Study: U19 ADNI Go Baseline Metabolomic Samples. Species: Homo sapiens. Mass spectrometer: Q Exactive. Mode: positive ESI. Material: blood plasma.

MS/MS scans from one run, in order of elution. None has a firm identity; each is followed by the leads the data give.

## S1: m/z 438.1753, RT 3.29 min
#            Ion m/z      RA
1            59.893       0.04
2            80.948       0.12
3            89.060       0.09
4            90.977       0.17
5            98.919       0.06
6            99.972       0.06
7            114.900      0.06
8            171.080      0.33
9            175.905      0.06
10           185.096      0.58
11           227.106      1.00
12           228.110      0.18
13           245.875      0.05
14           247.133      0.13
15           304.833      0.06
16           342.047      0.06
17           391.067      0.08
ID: Ion formula probably C21H28NO9+. Confidence 0.66.

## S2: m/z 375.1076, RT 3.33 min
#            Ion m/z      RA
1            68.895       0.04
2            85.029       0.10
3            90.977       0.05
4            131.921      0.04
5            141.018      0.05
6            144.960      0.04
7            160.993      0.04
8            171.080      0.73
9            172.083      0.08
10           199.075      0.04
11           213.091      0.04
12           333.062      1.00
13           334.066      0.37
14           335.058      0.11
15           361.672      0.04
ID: Losses from the precursor: C3H6 to 333.062. Fragments with one fitting formula: 141.018 C6H5O4+, 85.029 C4H5O2+.

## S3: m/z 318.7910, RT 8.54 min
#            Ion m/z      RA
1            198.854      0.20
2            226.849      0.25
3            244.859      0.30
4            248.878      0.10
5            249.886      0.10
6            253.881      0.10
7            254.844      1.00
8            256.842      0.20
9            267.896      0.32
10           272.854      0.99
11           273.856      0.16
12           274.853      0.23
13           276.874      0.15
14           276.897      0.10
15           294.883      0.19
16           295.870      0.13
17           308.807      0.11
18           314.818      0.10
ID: Likely inorganic or metal-containing ion. Confidence 0.80.
